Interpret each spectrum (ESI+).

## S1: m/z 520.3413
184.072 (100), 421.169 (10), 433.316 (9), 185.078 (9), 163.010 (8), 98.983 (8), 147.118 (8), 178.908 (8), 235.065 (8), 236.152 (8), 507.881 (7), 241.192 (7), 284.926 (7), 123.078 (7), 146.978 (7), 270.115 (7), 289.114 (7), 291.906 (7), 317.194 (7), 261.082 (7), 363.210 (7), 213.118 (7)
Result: Tentatively the lipid LPC 18:2 (C26H50NO7P, [M+H]+). RT 360 s.
Peak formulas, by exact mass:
  98.983 H4O4P+
  147.118 C11H15+
  184.072 C5H15NO4P+

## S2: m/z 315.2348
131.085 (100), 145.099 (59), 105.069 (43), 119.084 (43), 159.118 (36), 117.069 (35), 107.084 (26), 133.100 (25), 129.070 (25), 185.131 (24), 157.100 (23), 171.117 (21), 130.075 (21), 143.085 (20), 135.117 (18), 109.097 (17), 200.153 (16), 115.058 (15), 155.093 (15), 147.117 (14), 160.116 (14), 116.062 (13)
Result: Ion C21H31O2+, likely [M+H]+ of C21H30O2; structure open. RT 423 s.
Peak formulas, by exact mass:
  105.069 C8H9+
  107.084 C8H11+
  117.069 C9H9+
  119.084 C9H11+
  129.070 C10H9+
  131.085 C10H11+
  133.100 C10H13+
  135.117 C10H15+
  143.085 C11H11+
  147.117 C11H15+
  157.100 C12H13+
  159.118 C12H15+
  171.117 C13H15+
  185.131 C14H17+

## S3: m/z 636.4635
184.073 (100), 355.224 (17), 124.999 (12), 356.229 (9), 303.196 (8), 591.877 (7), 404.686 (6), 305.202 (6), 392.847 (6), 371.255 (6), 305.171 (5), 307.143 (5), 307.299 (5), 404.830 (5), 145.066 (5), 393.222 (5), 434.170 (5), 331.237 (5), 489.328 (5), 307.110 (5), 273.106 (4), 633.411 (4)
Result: Probably PC 25:0, C33H66NO8P, as [M+H]+. RT 425 s.
Peak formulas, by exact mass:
  124.999 C2H6O4P+
  145.066 C10H9O+
  184.073 C5H15NO4P+
  303.196 C19H27O3+
  307.143 C17H24O3P+
  307.299 C21H39O+
  331.237 C18H36O3P+
  355.224 C16H36O6P+
  371.255 C17H40O6P+

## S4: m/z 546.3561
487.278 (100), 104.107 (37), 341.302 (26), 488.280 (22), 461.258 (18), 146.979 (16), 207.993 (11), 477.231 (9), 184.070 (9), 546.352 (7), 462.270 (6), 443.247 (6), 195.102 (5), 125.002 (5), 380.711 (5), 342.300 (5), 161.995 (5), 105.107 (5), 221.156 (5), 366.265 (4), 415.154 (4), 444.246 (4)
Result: Tentatively the lipid LPC 18:0 (C26H54NO7P, [M+Na]+). RT 407 s.
Peak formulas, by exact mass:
  104.107 C5H14NO+
  161.995 C4H5NO4P+
  195.102 C11H15O3+
  221.156 C14H21O2+
  341.302 C21H41O3+
  342.300 C20H40NO3+
  444.246 C20H40NNaO6P+
  487.278 C23H45NaO7P+
  546.352 precursor

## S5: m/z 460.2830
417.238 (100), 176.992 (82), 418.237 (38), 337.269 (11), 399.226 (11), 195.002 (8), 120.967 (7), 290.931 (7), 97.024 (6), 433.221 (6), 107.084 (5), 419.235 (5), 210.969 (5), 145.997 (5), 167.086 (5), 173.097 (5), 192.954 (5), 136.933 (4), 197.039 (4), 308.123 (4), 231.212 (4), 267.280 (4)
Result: Tentatively the lipid LPE O-16:1 (C21H44NO6P, [M+Na]+). RT 383 s.
Peak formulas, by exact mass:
  97.024 C3H6NaO2+
  120.967 C2H2O4P+
  145.997 C2H6NNaO3P+
  167.086 C13H11+
  173.097 C12H13O+
  176.992 C3H7NaO5P+
  195.002 C3H9NaO6P+
  231.212 C17H27+
  337.269 C19H38NaO3+
  399.226 C19H37NaO5P+
  417.238 C19H39NaO6P+
  418.237 C18H38NNaO6P+

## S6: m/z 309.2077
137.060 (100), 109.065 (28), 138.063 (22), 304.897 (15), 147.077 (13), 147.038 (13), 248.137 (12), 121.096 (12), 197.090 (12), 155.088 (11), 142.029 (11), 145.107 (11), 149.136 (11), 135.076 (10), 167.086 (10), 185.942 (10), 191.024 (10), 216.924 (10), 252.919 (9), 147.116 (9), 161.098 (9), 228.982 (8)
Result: Ion formula probably C18H29O4+. This scan alone may not settle the call. Some main peaks are unassigned, so the spectrum may be mixed. RT 412 s.

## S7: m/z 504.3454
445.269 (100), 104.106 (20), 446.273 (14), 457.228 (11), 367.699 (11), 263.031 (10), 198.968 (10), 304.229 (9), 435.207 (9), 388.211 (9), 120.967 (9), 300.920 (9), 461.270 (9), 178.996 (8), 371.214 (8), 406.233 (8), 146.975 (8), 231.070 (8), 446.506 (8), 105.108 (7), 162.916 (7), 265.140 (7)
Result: Tentatively the lipid LPC O-16:0 (C24H52NO6P, [M+Na]+). This scan alone may not settle the call. RT 383 s.
Peak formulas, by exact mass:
  104.106 C5H14NO+
  120.967 C2H2O4P+
  406.233 C17H38NNaO6P+
  445.269 C21H43NaO6P+

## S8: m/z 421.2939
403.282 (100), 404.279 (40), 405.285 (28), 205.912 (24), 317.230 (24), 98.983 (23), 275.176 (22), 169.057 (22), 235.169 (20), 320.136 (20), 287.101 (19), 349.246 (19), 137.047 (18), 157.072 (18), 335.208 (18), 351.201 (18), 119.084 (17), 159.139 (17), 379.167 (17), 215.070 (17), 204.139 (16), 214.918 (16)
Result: Ion formula probably C25H41O5+. This scan alone may not settle the call. Some main peaks are unassigned, so the spectrum may be mixed. RT 438 s.

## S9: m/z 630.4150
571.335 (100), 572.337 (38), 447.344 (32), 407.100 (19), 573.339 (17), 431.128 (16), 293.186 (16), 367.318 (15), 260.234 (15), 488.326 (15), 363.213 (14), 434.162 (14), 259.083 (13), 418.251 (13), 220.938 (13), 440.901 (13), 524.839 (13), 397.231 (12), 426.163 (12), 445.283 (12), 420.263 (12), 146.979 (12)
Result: Tentatively the lipid PC 23:0 (C31H62NO8P, [M+Na]+). Another ion of the same compound would help confirm this. RT 411 s.
Peak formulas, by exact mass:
  397.231 C18H38O7P+
  571.335 C28H53NaO8P+

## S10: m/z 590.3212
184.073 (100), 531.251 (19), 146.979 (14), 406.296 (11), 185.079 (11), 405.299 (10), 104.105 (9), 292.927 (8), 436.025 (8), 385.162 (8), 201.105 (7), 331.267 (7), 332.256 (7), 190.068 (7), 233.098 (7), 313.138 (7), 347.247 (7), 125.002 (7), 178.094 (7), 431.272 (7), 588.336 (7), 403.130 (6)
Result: The ion is C30H50NNaO7P+. Class: Glycerophospholipids. This scan alone may not settle the call. RT 363 s.
Peak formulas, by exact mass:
  104.105 C5H14NO+
  331.267 C22H35O2+
  403.130 C19H25NaO6P+
  531.251 C27H41NaO7P+

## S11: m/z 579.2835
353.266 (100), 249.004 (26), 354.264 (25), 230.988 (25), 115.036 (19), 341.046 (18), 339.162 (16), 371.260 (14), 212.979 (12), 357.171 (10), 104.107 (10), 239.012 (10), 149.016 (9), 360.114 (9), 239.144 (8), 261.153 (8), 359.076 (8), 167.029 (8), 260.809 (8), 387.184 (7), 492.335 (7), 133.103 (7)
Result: Tentatively the lipid SQMG 16:0 (C25H48O11S, [M+Na]+). This scan alone may not settle the call. RT 379 s.
Peak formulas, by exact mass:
  115.036 C3H8NaO3+
  133.103 C7H17S+
  261.153 C13H25O3S+
  357.171 C16H30NaO5S+

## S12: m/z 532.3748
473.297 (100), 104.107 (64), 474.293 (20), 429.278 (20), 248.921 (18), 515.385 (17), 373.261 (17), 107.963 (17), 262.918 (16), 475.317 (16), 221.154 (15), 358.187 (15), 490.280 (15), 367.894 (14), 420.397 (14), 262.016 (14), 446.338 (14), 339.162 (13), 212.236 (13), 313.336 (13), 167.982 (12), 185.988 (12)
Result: The ion is C26H56NNaO6P+. This scan alone may not settle the call. RT 418 s.

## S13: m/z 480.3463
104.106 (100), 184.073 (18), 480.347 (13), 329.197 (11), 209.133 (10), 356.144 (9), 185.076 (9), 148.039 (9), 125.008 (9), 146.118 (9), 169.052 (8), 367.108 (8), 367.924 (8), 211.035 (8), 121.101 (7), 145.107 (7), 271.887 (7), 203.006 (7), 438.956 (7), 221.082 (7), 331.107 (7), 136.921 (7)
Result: Tentatively the lipid LPC O-16:1 (C24H50NO6P, [M+H]+). RT 358 s.
Peak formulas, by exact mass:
  104.106 C5H14NO+
  121.101 C9H13+
  146.118 C7H16NO2+
  148.039 C8H6NO2+
  184.073 C5H15NO4P+
  209.133 C16H17+
  211.035 C6H12O6P+
  480.347 precursor

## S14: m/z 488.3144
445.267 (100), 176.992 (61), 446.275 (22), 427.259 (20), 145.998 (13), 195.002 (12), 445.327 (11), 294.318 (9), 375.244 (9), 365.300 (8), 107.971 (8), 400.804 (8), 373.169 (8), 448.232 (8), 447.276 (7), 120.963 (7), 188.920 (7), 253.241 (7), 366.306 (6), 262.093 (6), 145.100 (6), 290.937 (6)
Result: Tentatively the lipid LPE O-18:1 (C23H48NO6P, [M+Na]+). RT 417 s.
Peak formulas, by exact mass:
  145.998 C2H6NNaO3P+
  176.992 C3H7NaO5P+
  195.002 C3H9NaO6P+
  294.318 C20H40N+
  365.300 C21H42NaO3+
  427.259 C21H41NaO5P+
  445.267 C21H43NaO6P+

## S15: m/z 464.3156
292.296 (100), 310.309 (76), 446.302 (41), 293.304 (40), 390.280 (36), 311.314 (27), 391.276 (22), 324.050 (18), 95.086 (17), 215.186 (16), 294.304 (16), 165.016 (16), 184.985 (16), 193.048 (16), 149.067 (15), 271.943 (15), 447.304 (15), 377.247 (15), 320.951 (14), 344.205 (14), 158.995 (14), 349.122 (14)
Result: Ion formula probably C23H47NO6P+. RT 394 s.

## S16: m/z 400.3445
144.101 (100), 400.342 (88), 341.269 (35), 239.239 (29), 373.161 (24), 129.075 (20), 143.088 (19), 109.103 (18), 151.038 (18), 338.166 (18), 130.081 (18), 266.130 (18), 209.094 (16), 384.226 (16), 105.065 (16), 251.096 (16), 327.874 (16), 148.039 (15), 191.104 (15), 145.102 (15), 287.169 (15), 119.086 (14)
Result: Ion formula probably C23H46NO4+. Some main peaks are unassigned, so the spectrum may be mixed. RT 387 s.

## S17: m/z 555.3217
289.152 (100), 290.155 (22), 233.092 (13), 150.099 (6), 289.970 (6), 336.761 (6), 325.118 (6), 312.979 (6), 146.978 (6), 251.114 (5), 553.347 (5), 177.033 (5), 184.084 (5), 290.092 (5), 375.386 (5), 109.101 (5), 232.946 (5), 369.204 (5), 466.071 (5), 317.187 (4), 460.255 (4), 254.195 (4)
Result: The ion is C24H54NaO8P2+. This scan alone may not settle the call. RT 372 s.
Peak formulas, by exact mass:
  109.101 C8H13+
  289.152 C12H27NaO4P+
  317.187 C14H31NaO4P+
  325.118 C9H27O8P2+

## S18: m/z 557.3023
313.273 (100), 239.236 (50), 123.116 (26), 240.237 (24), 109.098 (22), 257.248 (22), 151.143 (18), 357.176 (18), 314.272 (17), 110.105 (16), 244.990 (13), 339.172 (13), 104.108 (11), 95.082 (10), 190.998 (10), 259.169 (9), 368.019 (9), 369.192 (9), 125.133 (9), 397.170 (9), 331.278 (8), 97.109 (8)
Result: Tentatively the lipid SQMG 16:0 (C25H48O11S, [M+H]+). RT 379 s.
Peak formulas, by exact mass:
  123.116 C9H15+
  125.133 C9H17+
  239.236 C16H31O+
  257.248 C16H33O2+
  259.169 C17H23O2+
  313.273 C19H37O3+
  357.176 C14H29O10+
  369.192 C16H33O7S+
  397.170 C16H29O11+

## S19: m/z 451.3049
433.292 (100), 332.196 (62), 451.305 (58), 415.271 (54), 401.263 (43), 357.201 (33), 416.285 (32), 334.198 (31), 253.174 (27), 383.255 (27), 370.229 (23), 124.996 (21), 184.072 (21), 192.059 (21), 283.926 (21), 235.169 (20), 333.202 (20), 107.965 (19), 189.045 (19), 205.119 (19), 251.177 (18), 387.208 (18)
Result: Ion formula probably C24H44NaO6+. This scan alone may not settle the call. Some main peaks are unassigned, so the spectrum may be mixed. RT 427 s.

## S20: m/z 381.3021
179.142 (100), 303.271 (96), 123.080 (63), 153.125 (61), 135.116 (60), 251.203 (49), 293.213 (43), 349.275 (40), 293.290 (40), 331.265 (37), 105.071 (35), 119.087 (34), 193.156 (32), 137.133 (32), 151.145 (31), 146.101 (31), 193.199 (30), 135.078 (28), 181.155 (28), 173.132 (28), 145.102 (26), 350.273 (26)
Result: Ion formula probably C23H41O4+. RT 439 s.
Peak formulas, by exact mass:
  105.071 C8H9+
  119.087 C9H11+
  123.080 C8H11O+
  135.116 C10H15+
  137.133 C10H17+
  145.102 C11H13+
  173.132 C13H17+
  179.142 C12H19O+
  251.203 C16H27O2+
  293.213 C18H29O3+
  303.271 C21H35O+
  331.265 C22H35O2+
  349.275 C22H37O3+

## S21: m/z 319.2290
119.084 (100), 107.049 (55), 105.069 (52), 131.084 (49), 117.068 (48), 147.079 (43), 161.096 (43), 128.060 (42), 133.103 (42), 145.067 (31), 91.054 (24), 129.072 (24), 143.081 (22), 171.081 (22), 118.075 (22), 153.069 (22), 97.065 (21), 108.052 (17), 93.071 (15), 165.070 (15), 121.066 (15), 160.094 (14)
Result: Ion formula probably C20H31O3+. RT 406 s.
Peak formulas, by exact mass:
  91.054 C7H7+
  93.071 C7H9+
  97.065 C6H9O+
  105.069 C8H9+
  107.049 C7H7O+
  117.068 C9H9+
  119.084 C9H11+
  121.066 C8H9O+
  129.072 C10H9+
  131.084 C10H11+
  133.103 C10H13+
  147.079 C10H11O+
  153.069 C12H9+
  161.096 C11H13O+
  165.070 C13H9+
  171.081 C12H11O+

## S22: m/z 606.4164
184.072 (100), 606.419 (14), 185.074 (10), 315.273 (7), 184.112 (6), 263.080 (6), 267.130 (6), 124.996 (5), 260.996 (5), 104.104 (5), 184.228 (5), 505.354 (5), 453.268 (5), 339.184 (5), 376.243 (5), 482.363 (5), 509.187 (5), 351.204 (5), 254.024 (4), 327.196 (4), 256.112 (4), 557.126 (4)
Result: Tentatively the lipid PC 23:1 (C31H60NO8P, [M+H]+). RT 419 s.
Peak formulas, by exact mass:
  184.072 C5H15NO4P+
  482.363 C24H53NO6P+
  606.419 precursor

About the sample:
Organism or sample type: Acropora yongei
MS platform: maXis
Study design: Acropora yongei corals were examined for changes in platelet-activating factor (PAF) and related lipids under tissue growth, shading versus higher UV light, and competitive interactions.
This injection: extract: 70% methanol; material: coral tissue extract; method: C18 UPLC, positive ESI, maXis Q-TOF
Data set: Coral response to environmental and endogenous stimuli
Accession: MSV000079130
